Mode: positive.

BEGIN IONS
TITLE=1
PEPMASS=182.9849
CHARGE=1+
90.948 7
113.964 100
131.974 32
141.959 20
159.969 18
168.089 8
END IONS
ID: Likely inorganic or metal-containing ion. RT = 0.5 min

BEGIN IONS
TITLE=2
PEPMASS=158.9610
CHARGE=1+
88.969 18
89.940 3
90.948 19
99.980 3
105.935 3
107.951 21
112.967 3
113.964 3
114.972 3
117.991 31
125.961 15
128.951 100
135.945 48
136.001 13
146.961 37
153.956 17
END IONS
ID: Likely inorganic or metal-containing ion. RT = 0.5 min

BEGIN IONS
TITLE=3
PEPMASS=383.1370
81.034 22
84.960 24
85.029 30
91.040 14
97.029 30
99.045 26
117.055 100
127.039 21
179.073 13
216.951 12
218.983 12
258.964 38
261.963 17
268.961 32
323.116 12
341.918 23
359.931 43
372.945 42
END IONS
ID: Mass differences fit C2H4O2 to 323.116. Fragments with one fitting formula: 127.039 C6H7O3+, 117.055 C5H9O3+, 99.045 C5H7O2+, 97.029 C5H5O2+, 91.040 C3H7O3+, 85.029 C4H5O2+, 81.034 C5H5O+. RT = 0.6 min

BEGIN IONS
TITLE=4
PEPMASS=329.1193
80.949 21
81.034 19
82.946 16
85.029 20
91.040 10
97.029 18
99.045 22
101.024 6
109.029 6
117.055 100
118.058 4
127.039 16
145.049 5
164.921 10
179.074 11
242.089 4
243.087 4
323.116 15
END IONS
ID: Fragments with one fitting formula: 127.039 C6H7O3+, 117.055 C5H9O3+, 109.029 C6H5O2+, 101.024 C4H5O3+, 99.045 C5H7O2+, 97.029 C5H5O2+, 91.040 C3H7O3+, 85.029 C4H5O2+, 81.034 C5H5O+. RT = 0.6 min

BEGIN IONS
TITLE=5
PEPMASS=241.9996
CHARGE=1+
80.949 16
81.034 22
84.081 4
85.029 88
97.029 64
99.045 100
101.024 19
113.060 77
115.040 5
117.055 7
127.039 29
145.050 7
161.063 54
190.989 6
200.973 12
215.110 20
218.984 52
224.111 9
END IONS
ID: Likely inorganic or metal-containing ion. A better scan would help confirm this. RT = 0.6 min

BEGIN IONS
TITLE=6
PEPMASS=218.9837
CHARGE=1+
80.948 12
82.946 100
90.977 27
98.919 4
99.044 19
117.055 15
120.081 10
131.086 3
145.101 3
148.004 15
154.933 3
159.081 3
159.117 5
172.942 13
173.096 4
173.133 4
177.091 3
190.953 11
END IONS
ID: Likely inorganic or metal-containing ion. A better scan would help confirm this. RT = 0.6 min

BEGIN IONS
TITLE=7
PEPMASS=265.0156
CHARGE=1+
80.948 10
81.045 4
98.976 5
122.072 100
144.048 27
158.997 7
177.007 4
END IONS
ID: Likely inorganic or metal-containing ion. A better scan would help confirm this. RT = 0.6 min

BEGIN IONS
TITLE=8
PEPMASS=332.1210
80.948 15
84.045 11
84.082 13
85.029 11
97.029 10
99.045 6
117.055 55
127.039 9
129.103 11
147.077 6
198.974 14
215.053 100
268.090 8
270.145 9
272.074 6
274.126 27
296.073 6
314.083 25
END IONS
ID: Fragments with one fitting formula: 147.077 C5H11N2O3+, 129.103 C6H13N2O+, 127.039 C6H7O3+, 117.055 C5H9O3+, 99.045 C5H7O2+, 97.029 C5H5O2+, 85.029 C4H5O2+, 84.045 C4H6NO+. RT = 0.6 min

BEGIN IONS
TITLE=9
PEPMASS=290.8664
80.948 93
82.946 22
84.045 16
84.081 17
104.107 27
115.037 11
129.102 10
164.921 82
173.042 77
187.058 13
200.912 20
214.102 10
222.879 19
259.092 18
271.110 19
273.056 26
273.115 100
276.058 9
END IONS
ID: Likely inorganic or metal-containing ion. A better scan would help confirm this. RT = 0.6 min

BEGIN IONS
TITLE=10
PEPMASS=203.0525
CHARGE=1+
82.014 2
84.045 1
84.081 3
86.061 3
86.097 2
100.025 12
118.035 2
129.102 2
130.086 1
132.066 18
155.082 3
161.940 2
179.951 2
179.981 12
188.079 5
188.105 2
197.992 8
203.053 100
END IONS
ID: Fragments with one fitting formula: 84.045 C4H6NO+. RT = 0.6 min

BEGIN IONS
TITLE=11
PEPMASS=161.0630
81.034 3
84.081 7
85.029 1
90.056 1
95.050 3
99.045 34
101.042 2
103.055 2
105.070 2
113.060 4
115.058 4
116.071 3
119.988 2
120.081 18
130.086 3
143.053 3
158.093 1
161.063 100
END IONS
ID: Mass differences fit CH2O2 to 115.058, CH4S to 113.060. Fragments with one fitting formula: 113.060 C6H9O2+, 99.045 C5H7O2+, 84.081 C5H10N+. Possible markers: 84.081 (lysine or pipecolate immonium). RT = 0.6 min

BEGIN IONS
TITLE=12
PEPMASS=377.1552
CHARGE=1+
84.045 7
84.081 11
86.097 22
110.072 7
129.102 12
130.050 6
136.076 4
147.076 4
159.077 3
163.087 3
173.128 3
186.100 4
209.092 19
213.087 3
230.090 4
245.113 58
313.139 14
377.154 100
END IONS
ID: Mass differences fit CH2O2 + H2O to 313.139, C5H8O4 to 245.113. Tentative formulas, best first: C15H25N2O9+, score 0.76. The first would be C15H24N2O9 as [M+H]+. Assuming C15H25N2O9+: peaks explained: 313.139 C14H21N2O6+, 245.113 C10H17N2O5+, 213.087 C9H13N2O4+, 209.092 C10H13N2O3+, 173.128 C8H17N2O2+, 163.087 C9H11N2O+, 159.077 C6H11N2O3+, 147.076 C5H11N2O3+, 136.076 C8H10NO+, 130.050 C5H8NO3+, 129.102 C6H13N2O+, 86.097 C5H12N+, 84.081 C5H10N+, 84.045 C4H6NO+. RT = 0.6 min

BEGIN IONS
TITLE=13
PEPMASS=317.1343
84.045 12 C4H6NO+
84.081 24 C5H10N+
86.097 40 C5H12N+
101.071 5 C4H9N2O+
129.102 34 C6H13N2O+
130.050 17 C5H8NO3+
130.086 6 C6H12NO2+
143.118 17 C7H15N2O+
147.076 23 C5H11N2O3+
147.113 7 C6H15N2O2+
157.133 6 C8H17N2O+
182.129 5
183.113 8 C9H15N2O2+
245.113 7 C10H17N2O5+
259.092 6 C10H15N2O6+
299.171 5
302.111 8 C12H18N2O7+•
317.134 100 C13H21N2O7+ precursor
END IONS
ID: Ion C13H21N2O7+, likely [M+H]+ of C13H20N2O7; structure open. RT = 0.6 min

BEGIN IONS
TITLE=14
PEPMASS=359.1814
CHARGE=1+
84.045 2 C4H6NO+
84.081 6 C5H10N+
86.097 19 C5H12N+
129.102 9 C6H13N2O+
130.050 4 C5H8NO3+
133.061 2 C4H9N2O3+
147.076 7 C5H11N2O3+
147.113 2 C6H15N2O2+
185.165 6 C10H21N2O+
186.100 5
199.180 6 C11H23N2O+
213.160 2 C11H21N2O2+
227.139 18 C11H19N2O3+
227.172 2
271.129 17 C12H19N2O5+
300.168 9 C14H24N2O5+•
344.158 6 C15H24N2O7+•
359.181 100 C16H27N2O7+ precursor
END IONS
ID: Tentative composition C16H27N2O7+. RT = 0.7 min

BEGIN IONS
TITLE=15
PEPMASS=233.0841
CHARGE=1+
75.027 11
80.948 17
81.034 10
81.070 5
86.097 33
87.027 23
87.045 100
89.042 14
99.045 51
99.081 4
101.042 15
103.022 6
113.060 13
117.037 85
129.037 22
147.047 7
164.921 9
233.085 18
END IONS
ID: Mass differences fit C5H8O4 to 101.042, C6H10O4 to 87.027. Fragments with one fitting formula: 113.060 C6H9O2+, 99.045 C5H7O2+, 87.045 C4H7O2+, 81.034 C5H5O+. RT = 0.8 min

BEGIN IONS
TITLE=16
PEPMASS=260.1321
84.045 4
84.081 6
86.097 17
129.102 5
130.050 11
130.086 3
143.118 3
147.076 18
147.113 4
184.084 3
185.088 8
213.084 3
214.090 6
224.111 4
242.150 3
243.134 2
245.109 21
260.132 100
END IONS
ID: Ion C11H19N2O5+, likely [M+H]+ of C11H18N2O5; structure open. What was isolated is the M+1 isotope of that ion. RT = 0.8 min

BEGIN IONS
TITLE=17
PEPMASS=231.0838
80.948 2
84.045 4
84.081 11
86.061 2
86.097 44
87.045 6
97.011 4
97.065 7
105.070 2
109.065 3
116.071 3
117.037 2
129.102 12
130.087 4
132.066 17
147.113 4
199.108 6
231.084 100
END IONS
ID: Fragments with one fitting formula: 87.045 C4H7O2+. RT = 0.8 min

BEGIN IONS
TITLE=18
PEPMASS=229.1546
81.034 1 C5H5O+
84.045 1 C4H6NO+
84.081 1 C5H10N+
86.097 7 C5H12N+
95.049 1 C6H7O+
114.055 1 C5H8NO2+
116.071 12 C5H10NO2+
124.076 2 C7H10NO+
142.086 13 C7H12NO2+
170.081 1 C8H12NO3+
181.097 1
229.155 100 C11H21N2O3+ precursor
END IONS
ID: [M+H]+ of C11H20N2O3; a weak lead is CCCNC(C)C(=O)N1CCCC1C(=O)O or something close to it. RT = 0.8 min.
Ranked candidates for C11H20N2O3 [M+H]+: CCCNC(C)C(=O)N1CCCC1C(=O)O, p=0.52 | Leucylproline, CC(C)CC(N)C(=O)N1CCCC1C(=O)O, p=0.04 | not listed, p=0.44

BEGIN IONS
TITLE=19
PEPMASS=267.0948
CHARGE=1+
120.081 11 C8H10N+
133.032 3
170.081 6 C8H12NO3+
190.071 5 C7H12NO5+
192.063 5 C8H11NNaO3+
205.095 3
231.074 4
249.085 100 C10H14N2NaO4+
267.095 27 C10H16N2NaO5+ precursor
END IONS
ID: Tentative composition C10H16N2NaO5+. RT = 0.8 min.
Ranked candidates for C10H16N2O5 [M+Na]+: Palythine, COC1=C(NCC(=O)O)CC(O)(CO)CC1=N, p=0.16 | not listed, p=0.84

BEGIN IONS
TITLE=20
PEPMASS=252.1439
84.081 4 C5H10N+
86.097 7 C5H12N+
104.107 100 C5H14NO+
129.102 3
132.102 19 C6H14NO2+
136.062 15
162.077 26
188.057 8
192.052 13
206.067 7
234.062 9
252.144 99 C10H22NO6+ precursor
END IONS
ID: Ion C10H22NO6+, likely [M]+ of C10H22NO6; structure open. A better scan would help confirm this. RT = 0.8 min.
Ranked candidates for C10H22NO6 [M]+: C[N+](C)(C)CCOC(=O)C(O)C(O)C(O)CO (in silico), p=0.14 | not listed, p=0.86

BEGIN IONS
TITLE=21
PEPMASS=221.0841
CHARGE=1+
75.027 12 C3H7S+
81.034 4 C5H5O+
87.045 26 C4H7O2+
89.042 9 C4H9S+
99.044 100 C5H7O2+
101.060 7 C5H9O2+
117.055 80 C5H9O3+
159.065 73 C7H11O4+
175.087 5
221.085 4 C9H17O4S+ precursor
END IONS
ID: Tentative composition C9H17O4S+. RT = 0.9 min.
Ranked candidates for C9H17O4S [M]+: CC(=O)OC(CC[S+](C)C)CC(=O)O (in silico), p=0.05 | CC(=O)OCCOC(=O)CC[S+](C)C (in silico), p=0.03 | CC(=O)OCC(C[S+](C)C)OC(C)=O (in silico), p=0.03 | not listed, p=0.89

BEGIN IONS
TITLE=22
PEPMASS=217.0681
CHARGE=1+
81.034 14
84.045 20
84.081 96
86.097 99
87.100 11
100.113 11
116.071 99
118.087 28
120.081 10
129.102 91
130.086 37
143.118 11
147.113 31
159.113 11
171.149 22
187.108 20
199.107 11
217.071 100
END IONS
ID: Fragments with one fitting formula: 81.034 C5H5O+. RT = 0.9 min

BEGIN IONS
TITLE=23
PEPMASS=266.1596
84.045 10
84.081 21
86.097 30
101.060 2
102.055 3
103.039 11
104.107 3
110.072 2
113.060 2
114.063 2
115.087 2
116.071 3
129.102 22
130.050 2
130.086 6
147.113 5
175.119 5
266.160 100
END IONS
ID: Mass differences fit C6H12O6 to 86.097. Fragments with one fitting formula: 147.113 C6H15N2O2+, 130.086 C6H12NO2+, 129.102 C6H13N2O+, 116.071 C5H10NO2+, 115.087 C5H11N2O+, 110.072 C5H8N3+, 104.107 C5H14NO+, 103.039 C4H7O3+, 102.055 C4H8NO2+, 101.060 C5H9O2+, 86.097 C5H12N+, 84.081 C5H10N+, 84.045 C4H6NO+. Possible markers: 86.097 (leucine or isoleucine immonium), 84.081 (lysine or pipecolate immonium), 84.045 (glutamate or glutamine fragment). RT = 0.9 min

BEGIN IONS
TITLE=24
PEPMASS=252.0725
84.045 6 C4H6NO+
84.081 14
86.097 21
104.107 19
129.102 11
130.086 5
132.102 4
136.062 35 C5H6N5+
147.113 3
148.062 5 C6H6N5+
162.077 58 C7H8N5+
175.119 5
183.113 3
188.057 19 C8H6N5O+
192.051 30 C7H6N5O2+
206.067 19 C8H8N5O2+
234.062 19 C9H8N5O3+
252.073 100 C9H10N5O4+ precursor
END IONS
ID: Tentatively 2-(9H-purin-6-ylamino)butanedioic acid, O=C(O)CC(Nc1ncnc2[nH]cnc12)C(=O)O (C9H9N5O4, [M+H]+). Class: Carboxylic acids and derivatives. RT = 0.9 min.
Ranked candidates for C9H9N5O4 [M+H]+: 2-(9H-purin-6-ylamino)butanedioic acid, O=C(O)CC(Nc1ncnc2[nH]cnc12)C(=O)O, p=0.50 | O=C(O)CC(N=c1ncnc2[nH][nH]cc1-2)C(=O)O (in silico), p=0.04 | not listed, p=0.46

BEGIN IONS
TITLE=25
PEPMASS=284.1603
84.081 3
86.097 6 C5H12N+
110.072 4
116.071 24 C5H10NO2+
141.102 97 C7H13N2O+
152.057 100
153.039 3
169.097 71 C8H13N2O2+
187.108 7 C8H15N2O3+
213.123 53 C10H17N2O3+
284.160 14 C13H22N3O4+ precursor
END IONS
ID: Ion C13H22N3O4+, likely [M+H]+ of C13H21N3O4; structure open. RT = 0.9 min.
Ranked candidates for C13H21N3O4 [M+H]+: Ala-Pro-Pro, CC(N)C(=O)N1CCCC1C(=O)N1CCCC1C(=O)O, p=0.34 | Pro-Ala-Pro, CC(NC(=O)C1CCCN1)C(=O)N1CCCC1C(=O)O, p=0.06 | not listed, p=0.60

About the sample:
Source given for the study: environmental samples
Acquired on: Q Exactive
Material: seawater dissolved organic matter
Extract: PPL solid-phase extraction
Data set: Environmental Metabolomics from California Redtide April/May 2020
Keywords: DOM, Environmental Metabolomics, Red Tide, Bloom
